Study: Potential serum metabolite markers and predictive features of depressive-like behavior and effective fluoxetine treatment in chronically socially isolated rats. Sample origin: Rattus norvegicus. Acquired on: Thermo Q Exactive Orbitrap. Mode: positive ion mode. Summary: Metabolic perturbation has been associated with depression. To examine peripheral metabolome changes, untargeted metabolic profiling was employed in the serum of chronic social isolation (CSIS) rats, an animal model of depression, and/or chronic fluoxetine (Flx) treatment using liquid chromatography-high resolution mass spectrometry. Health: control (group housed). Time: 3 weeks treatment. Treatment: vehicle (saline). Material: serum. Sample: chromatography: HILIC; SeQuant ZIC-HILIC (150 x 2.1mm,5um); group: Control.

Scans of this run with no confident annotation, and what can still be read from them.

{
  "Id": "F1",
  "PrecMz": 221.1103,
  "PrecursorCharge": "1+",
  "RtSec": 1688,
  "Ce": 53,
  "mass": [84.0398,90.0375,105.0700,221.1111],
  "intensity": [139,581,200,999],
  "ion": ["","C3H8NS+","C8H9+","C12H17N2S+ precursor"]
}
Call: Likely Xylazine, Cc1cccc(C)c1NC1=NCCCS1 (C12H16N2S, [M+H]+). Class: Benzene and substituted derivatives.
Possible structures for C12H16N2S [M+H]+ (probability): Xylazine, Cc1cccc(C)c1NC1=NCCCS1 71%; none of these 29%

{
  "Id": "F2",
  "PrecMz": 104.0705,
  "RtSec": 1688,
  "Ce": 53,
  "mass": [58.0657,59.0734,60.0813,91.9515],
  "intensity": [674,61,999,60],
  "ion": ["C3H8N+ (CH2O2 lost)","","C3H10N+ (CO2 lost)",""]
}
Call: C4H10NO2+; most likely C4H9NO2 as [M+H]+. No structure assigned. The spectrum may be mixed.

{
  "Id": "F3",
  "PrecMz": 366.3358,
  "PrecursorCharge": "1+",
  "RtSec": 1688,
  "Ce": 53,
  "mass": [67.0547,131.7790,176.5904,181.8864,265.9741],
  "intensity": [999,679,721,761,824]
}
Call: Best ion formula, uncertain: C23H44NO2+. Some main peaks are unassigned, so the spectrum may be mixed.

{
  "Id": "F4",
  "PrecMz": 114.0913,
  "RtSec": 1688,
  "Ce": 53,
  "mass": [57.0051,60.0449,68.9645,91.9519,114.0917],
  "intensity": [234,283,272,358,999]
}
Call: Best ion formula, uncertain: C6H12NO+. The spectrum may be mixed.

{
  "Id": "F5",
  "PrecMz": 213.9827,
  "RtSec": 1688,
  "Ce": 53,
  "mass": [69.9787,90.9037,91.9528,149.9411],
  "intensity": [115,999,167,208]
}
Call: Reads as inorganic or metal-containing ion.

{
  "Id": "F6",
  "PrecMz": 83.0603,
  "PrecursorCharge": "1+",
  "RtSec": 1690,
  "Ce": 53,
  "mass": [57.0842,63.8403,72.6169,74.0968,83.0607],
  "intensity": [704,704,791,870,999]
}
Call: Ion formula C4H7N2+; adduct and structure open. A better scan would help confirm this. Some main peaks are unassigned, so the spectrum may be mixed.

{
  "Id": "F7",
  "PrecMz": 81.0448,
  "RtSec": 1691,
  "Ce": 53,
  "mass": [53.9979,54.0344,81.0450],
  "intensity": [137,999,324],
  "ion": ["","C3H4N+ (HCN lost)","C4H5N2+ precursor"]
}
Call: C4H5N2+; most likely C4H4N2 as [M+H]+. No structure assigned.
Possible structures for C4H4N2 [M+H]+ (probability): Pyrimidine, c1cncnc1 37%; Pyrazine, c1cnccn1 14%; Pyridazine, c1ccnnc1 4%; none of these 45%

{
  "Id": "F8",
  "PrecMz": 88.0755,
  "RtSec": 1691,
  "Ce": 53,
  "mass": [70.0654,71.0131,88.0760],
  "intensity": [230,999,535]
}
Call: C4H10NO+; most likely C4H9NO as [M+H]+. No structure assigned. Some main peaks are unassigned, so the spectrum may be mixed. The spectrum may be mixed.

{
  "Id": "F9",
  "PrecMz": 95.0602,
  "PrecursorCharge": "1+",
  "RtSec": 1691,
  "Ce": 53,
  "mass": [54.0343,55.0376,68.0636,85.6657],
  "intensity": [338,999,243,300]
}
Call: Best ion formula, uncertain: C5H7N2+. Some main peaks are unassigned, so the spectrum may be mixed.

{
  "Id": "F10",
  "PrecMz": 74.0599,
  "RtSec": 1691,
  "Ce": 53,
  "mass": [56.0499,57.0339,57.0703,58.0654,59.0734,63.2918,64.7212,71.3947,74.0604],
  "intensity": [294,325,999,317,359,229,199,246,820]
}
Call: Ion formula C3H8NO+; adduct and structure open. A better scan would help confirm this. The spectrum may be mixed.

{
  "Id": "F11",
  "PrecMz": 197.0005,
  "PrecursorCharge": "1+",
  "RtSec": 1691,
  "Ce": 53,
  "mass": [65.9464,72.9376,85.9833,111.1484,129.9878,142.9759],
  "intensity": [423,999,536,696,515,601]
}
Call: Reads as inorganic or metal-containing ion.

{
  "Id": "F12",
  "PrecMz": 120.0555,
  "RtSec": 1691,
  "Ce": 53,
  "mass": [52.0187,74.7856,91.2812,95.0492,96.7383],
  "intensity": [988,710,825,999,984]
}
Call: Best ion formula, uncertain: C6H6N3+. Some main peaks are unassigned, so the spectrum may be mixed.

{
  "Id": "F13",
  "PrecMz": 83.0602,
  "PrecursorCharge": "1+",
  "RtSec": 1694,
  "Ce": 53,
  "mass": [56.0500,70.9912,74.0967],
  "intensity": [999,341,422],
  "ion": ["C3H6N+ (HCN lost)","",""]
}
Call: C4H7N2+; most likely C4H6N2 as [M+H]+. No structure assigned.
Possible structures for C4H6N2 [M+H]+ (probability): Fomepizole, Cc1cn[nH]c1 41%; 1-Methylimidazole, Cn1ccnc1 12%; 4-methylimidazole, Cc1cnc[nH]1 5%; none of these 42%

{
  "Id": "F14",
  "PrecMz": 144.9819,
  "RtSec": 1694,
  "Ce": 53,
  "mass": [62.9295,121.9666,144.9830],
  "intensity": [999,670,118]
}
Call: Reads as inorganic or metal-containing ion. A better scan would help confirm this.

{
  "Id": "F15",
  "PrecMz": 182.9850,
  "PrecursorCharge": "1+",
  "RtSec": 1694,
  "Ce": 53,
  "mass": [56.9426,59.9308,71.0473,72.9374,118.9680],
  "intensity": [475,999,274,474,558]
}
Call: Reads as inorganic or metal-containing ion.

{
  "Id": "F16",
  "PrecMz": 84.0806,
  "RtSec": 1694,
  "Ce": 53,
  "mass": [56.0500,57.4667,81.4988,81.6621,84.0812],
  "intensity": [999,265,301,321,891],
  "ion": ["C3H6N+ (C2H4 lost)","","","","C5H10N+ precursor"]
}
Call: Ion formula C5H10N+; adduct and structure open. A better scan would help confirm this. The spectrum may be mixed.
Possible structures for C5H11NO [M+H-H2O]+ (probability): N-Butylformamide, CCCCNC=O 16%; Diethylformamide, CCN(C=O)CC 3%; none of these 81%

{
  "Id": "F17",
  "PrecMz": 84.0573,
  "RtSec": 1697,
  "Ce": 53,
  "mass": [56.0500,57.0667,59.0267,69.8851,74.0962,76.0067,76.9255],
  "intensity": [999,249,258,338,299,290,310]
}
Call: Formula: undetermined. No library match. The spectrum may be mixed.

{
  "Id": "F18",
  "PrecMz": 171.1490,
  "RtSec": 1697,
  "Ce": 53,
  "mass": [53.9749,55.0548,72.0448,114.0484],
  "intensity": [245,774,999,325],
  "ion": ["","C4H7+","C3H6NO+ (C6H13N lost)",""]
}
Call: C9H19N2O+; most likely C9H18N2O as [M+H]+. No structure assigned.
Possible structures for C9H18N2O [M+H]+ (probability): 3-Cyclohexyl-1,1-dimethylurea, CN(C)C(=O)NC1CCCCC1 25%; none of these 75%

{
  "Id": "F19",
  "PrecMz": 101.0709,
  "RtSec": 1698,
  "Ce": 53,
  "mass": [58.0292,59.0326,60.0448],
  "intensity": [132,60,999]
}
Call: Tentative formulas, best first: C4H9N2O+ (score 0.46, explains 63%). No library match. The spectrum may be mixed.

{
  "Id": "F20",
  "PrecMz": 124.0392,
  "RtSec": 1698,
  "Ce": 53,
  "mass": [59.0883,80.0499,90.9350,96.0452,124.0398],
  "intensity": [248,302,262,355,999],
  "ion": ["","C5H6N+ (CO2 lost)","","C5H6NO+ (CO lost)","C6H6NO2+ precursor"]
}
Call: C6H6NO2+; most likely C6H5NO2 as [M+H]+. No structure assigned. Class: Pyridines and derivatives.
Possible structures for C6H5NO2 [M+H]+ (probability): nicotinic acid, O=C(O)c1cccnc1 47%; Isonicotinic acid, O=C(O)c1ccncc1 32%; none of these 21%

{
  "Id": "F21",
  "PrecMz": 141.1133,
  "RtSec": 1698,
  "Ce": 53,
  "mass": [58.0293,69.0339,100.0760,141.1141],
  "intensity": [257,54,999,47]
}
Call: Best ion formula, uncertain: C6H13N4+. Some main peaks are unassigned, so the spectrum may be mixed.

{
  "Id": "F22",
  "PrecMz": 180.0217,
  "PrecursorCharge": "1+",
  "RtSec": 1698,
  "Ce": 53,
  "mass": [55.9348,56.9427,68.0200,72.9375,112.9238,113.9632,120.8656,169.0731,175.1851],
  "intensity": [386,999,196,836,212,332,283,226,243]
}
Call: Reads as inorganic or metal-containing ion.

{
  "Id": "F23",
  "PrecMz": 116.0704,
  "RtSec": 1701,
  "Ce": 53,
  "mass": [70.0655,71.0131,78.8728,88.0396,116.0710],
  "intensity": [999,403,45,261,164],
  "ion": ["C4H8N+ (CH2O2 lost)","C3H3O2+ (C2H7N lost)","","C3H6NO2+ (C2H4 lost)","C5H10NO2+ precursor"]
}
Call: [M+H]+ of C5H9NO2; best candidate, uncertain: Proline, O=C(O)C1CCCN1. Class: Carboxylic acids and derivatives.
Possible structures for C5H9NO2 [M+H]+ (probability): Proline, O=C(O)C1CCCN1 59%; none of these 41%

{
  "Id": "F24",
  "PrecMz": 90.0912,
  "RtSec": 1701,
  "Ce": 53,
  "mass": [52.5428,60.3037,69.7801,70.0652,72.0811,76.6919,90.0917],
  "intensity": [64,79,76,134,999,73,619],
  "ion": ["","","","","C4H10N+ (H2O lost)","","C4H12NO+ precursor"]
}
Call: [M+H]+ of C4H11NO; a weak lead is Dimethylethanolamine, CN(C)CCO or something close to it. Class: Organonitrogen compounds. The spectrum may be mixed.
Possible structures for C4H11NO [M+H]+ (probability): Dimethylethanolamine, CN(C)CCO 45%; none of these 55%

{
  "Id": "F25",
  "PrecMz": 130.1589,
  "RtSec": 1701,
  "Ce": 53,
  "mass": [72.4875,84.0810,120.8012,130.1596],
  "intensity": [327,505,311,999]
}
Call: Best ion formula, uncertain: C8H20N+. A better scan would help confirm this. The spectrum may be mixed.

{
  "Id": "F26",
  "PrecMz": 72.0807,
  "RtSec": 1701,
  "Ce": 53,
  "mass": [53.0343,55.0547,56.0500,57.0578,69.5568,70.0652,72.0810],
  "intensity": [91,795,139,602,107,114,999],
  "ion": ["","C4H7+ (NH3 lost)","C3H6N+ (CH4 lost)","","","","C4H10N+ precursor"]
}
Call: Ion formula C4H10N+; adduct and structure open.

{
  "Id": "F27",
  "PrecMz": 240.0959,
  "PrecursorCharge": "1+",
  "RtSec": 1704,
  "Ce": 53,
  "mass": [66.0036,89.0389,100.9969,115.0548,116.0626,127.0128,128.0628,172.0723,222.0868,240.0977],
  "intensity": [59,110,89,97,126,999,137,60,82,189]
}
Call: Ion formula C13H17ClNO+; adduct and structure open. What was isolated is the M+2 isotope of that ion.

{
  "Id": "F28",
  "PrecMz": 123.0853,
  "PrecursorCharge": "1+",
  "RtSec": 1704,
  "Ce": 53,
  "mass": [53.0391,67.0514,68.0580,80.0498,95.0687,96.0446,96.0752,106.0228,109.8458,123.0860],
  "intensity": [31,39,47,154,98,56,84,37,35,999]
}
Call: Mass differences fit HCN to 96.0752. Formula: undetermined. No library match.

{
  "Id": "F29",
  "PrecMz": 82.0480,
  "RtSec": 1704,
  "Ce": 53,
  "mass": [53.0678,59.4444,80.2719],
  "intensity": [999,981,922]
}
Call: Best ion formula, uncertain: C4H5N2+. What was isolated is the M+1 isotope of that ion.

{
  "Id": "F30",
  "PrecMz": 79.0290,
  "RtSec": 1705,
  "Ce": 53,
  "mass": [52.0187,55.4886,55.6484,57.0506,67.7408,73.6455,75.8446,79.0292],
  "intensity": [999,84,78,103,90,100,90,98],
  "ion": ["C3H2N+ (HCN lost)","","","","","","","C4H3N2+ precursor"]
}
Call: C4H3N2+; most likely C4H2N2 as [M+H]+. No structure assigned. A better scan would help confirm this.

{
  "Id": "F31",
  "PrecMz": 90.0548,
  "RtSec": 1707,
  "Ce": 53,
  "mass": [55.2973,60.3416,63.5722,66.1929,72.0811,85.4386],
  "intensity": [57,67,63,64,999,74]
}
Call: Ion formula C3H8NO2+; adduct and structure open. A better scan would help confirm this. Some main peaks are unassigned, so the spectrum may be mixed.

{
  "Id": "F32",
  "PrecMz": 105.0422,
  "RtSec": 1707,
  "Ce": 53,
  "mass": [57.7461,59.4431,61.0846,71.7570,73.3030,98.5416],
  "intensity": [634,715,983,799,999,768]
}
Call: Best ion formula, uncertain: C4H6N2Na+. Another ion of the same compound would help confirm this. Some main peaks are unassigned, so the spectrum may be mixed.

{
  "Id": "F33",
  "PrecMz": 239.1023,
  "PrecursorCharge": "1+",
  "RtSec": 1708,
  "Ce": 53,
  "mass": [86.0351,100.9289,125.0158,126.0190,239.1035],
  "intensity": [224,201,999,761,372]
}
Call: Ion formula C13H17ClNO+; adduct and structure open. What was isolated is the M+1 isotope of that ion.

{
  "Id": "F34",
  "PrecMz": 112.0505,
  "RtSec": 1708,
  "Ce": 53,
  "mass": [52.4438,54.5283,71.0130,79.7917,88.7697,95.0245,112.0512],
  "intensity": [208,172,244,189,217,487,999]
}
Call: Ion formula C4H6N3O+; adduct and structure open. A better scan would help confirm this.
